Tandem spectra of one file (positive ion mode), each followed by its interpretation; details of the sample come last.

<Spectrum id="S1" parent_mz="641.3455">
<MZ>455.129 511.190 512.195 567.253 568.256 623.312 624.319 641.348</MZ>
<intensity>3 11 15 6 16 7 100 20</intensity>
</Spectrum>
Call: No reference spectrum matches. Formula candidates: C28H53N2O14+ (91% of fragment height). Precursor loses NH3 to 624.319. Observed at 4.7 min.

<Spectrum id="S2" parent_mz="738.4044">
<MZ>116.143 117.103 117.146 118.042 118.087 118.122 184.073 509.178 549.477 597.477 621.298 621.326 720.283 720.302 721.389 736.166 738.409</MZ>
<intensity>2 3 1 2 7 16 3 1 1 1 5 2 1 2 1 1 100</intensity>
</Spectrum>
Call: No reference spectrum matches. Formula: undetermined. By mass alone: 118.122 C6H16NO+, 116.143 C7H18N+. Observed at 4.7 min.

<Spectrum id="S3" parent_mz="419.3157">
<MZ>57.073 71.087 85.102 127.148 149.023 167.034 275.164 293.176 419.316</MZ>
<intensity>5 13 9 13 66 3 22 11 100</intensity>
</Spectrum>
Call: Likely Diisononyl phthalate, CC(C)CCCCCCOC(=O)c1ccccc1C(=O)OCCCCCCC(C)C or a close isomer (C26H42O4, [M+H]+). Likely class: Benzene and substituted derivatives. Observed at 4.8 min.
Fragment ions: 127.148 = C9H19+ | 149.023 = C8H5O3+ | 167.034 = C8H7O4+ | 275.164 = C17H23O3+ | 293.176 = C17H25O4+ | 419.316 = C26H43O4+ (precursor)
Candidates for C26H42O4 [M+H]+, with the chance of each: Diisononyl phthalate, CC(C)CCCCCCOC(=O)c1ccccc1C(=O)OCCCCCCC(C)C 0.76 | Bis(3,5,5-trimethylhexyl) phthalate, CC(CCOC(=O)c1ccccc1C(=O)OCCC(C)CC(C)(C)C)CC(C)(C)C 0.08 | not listed 0.16

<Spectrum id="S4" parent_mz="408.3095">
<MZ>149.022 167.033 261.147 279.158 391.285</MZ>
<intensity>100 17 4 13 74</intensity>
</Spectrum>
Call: Likely formula C24H38O4 ([M+NH4]+, ion C24H42NO4+). Likely class: Benzene and substituted derivatives. Observed at 5.0 min.
Fragment ions: 149.022 = C8H5O3+ | 167.033 = C8H7O4+ | 279.158 = C16H23O4+ | 391.285 = C24H39O4+
Candidates for C24H38O4 [M+NH4]+, with the chance of each: Bis(2-ethylhexyl) terephthalate, CCCCC(CC)COC(=O)c1ccc(C(=O)OCC(CC)CCCC)cc1 0.30 | bis(2-ethylhexyl) benzene-1,3-dicarboxylate, CCCCC(CC)COC(=O)c1cccc(C(=O)OCC(CC)CCCC)c1 0.09 | dioctyl benzene-1,4-dicarboxylate, CCCCCCCCOC(=O)c1ccc(C(=O)OCCCCCCCC)cc1 0.06 | bis(6-methylheptyl) benzene-1,3-dicarboxylate, CC(C)CCCCCOC(=O)c1cccc(C(=O)OCCCCCC(C)C)c1 0.04 | dioctyl benzene-1,3-dicarboxylate, CCCCCCCCOC(=O)c1cccc(C(=O)OCCCCCCCC)c1 0.04 | not listed 0.47

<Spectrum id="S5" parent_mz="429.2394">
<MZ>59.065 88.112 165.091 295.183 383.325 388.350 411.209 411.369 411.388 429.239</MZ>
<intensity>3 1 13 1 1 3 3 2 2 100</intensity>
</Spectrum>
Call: Composition C24H38KO4+; not identified further. Another ion of the same compound would help confirm this. Observed at 5.0 min.

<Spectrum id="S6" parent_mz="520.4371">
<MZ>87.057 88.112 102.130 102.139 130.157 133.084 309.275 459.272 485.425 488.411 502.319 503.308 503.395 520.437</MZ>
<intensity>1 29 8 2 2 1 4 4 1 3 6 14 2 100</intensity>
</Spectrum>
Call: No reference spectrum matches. Formula: undetermined. Precursor loses CH4O to 488.411. By mass alone: 88.112 C5H14N+. Observed at 5.0 min.

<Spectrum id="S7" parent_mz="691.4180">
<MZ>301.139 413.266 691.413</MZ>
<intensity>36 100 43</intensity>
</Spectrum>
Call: Tentative composition C40H60NaO8+. Observed at 5.0 min.
Fragment ions: 301.139 = C16H22NaO4+ | 691.413 = C40H60NaO8+ (precursor)

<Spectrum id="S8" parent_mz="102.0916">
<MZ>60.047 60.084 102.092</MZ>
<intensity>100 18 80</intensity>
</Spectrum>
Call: Tentative composition C5H12NO+. Observed at 5.0 min.

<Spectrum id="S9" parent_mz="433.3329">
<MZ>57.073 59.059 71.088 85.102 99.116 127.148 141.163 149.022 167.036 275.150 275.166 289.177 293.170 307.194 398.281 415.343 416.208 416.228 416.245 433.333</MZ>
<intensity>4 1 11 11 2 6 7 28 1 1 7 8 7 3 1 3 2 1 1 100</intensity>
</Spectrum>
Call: Composition C27H45O4+; not identified further. This scan alone may not settle the call. Observed at 5.0 min.

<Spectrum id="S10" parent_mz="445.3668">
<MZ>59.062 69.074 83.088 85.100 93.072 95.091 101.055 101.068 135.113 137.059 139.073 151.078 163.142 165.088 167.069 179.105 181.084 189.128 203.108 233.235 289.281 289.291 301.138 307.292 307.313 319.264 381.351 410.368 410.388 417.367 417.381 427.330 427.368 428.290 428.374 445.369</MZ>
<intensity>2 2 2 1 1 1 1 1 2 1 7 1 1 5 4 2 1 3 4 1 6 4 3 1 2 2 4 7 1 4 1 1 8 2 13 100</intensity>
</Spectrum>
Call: Tentative composition C29H49O3+. This scan alone may not settle the call. Observed at 5.1 min.

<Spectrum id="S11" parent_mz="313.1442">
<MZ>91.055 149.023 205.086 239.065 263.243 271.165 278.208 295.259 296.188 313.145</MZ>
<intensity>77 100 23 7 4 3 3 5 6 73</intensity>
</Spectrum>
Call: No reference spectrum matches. Formula candidates: C19H21O4+ (62% of fragment height). The first would be C19H20O4 as [M+H]+. Assuming C19H21O4+: fragments: 205.086 C12H13O3+, 149.023 C8H5O3+, 91.055 C7H7+. Observed at 5.2 min.

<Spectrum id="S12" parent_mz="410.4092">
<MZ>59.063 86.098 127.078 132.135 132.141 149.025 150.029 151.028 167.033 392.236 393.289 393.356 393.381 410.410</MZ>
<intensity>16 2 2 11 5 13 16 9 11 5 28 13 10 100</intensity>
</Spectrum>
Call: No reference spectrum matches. Formula: undetermined. Precursor loses NH3 to 393.381. By mass alone: 150.029 C6H4N3O2+. Observed at 5.2 min.

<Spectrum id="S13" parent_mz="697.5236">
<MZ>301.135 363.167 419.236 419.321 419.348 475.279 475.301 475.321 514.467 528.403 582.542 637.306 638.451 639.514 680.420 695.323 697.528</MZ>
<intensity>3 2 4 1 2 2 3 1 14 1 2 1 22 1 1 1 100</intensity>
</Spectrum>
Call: Probably SM 32:1;O2, C37H75N2O6P, as [M+Na]+. Observed at 5.2 min.
Fragment ions: 638.451 = C34H66NNaO6P+ | 697.528 = C37H75N2NaO6P+ (precursor)

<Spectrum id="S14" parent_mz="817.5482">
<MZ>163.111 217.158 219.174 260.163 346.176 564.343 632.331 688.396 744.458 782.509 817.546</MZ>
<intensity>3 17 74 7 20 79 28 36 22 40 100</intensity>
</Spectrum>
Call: Likely formula C48H69N3O7 ([M+NH4]+, ion C48H73N4O7+). Likely class: Benzene and substituted derivatives. Observed at 5.2 min.
Fragment ions: 217.158 = C15H21O+ | 219.174 = C15H23O+ | 260.163 = C16H22NO2+ | 346.176 = C18H24N3O4+ | 564.343 = C33H46N3O5+ | 632.331 = C36H46N3O7+ | 688.396 = C40H54N3O7+ | 744.458 = C44H62N3O7+ | 782.509 = C48H68N3O6+ | 817.546 = C48H73N4O7+ (precursor)
Candidates for C48H69N3O7 [M+NH4]+, with the chance of each: CC(C)(C)c1cc(Cn2c(=O)n(Cc3cc(C(C)(C)C)c(O)c(C(C)(C)C)c3)c(=O)n(C(O)c3cc(C(C)(C)C)c(O)c(C(C)(C)C)c3)c2=O)cc(C(C)(C)C)c1O (in silico) 0.12 | CC(C)(C)c1cc(Cn2c(=O)n(Cc3cc(C(C)(C)C)c(O)c(C(C)(C)C)c3)c(=O)n(Cc3cc(C(C)(C)C)c(O)c(C(C)(C)CO)c3)c2=O)cc(C(C)(C)C)c1O (in silico) 0.04 | not listed 0.84

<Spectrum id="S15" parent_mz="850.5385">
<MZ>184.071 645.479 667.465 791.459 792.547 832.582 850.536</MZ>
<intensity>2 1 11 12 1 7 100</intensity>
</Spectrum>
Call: Likely formula C48H78NO8P ([M+Na]+, ion C48H78NNaO8P+). Likely class: Glycerophospholipids. Observed at 5.3 min.
Fragment ions: 791.459 = C45H69NaO8P+ | 850.536 = C48H78NNaO8P+ (precursor)

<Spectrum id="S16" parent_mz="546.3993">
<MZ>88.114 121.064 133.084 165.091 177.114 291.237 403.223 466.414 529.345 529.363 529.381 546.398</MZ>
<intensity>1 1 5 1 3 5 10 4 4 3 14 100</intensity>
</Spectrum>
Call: Tentative composition C29H56NO8+. This spectrum alone may not be enough to confirm it. Observed at 5.3 min.

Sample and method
Method: positive mode
Run type: pooled QC
Data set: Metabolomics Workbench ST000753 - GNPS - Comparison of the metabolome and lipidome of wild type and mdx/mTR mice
Tags: Metabolomics Workbench, ST000753, MS analysis
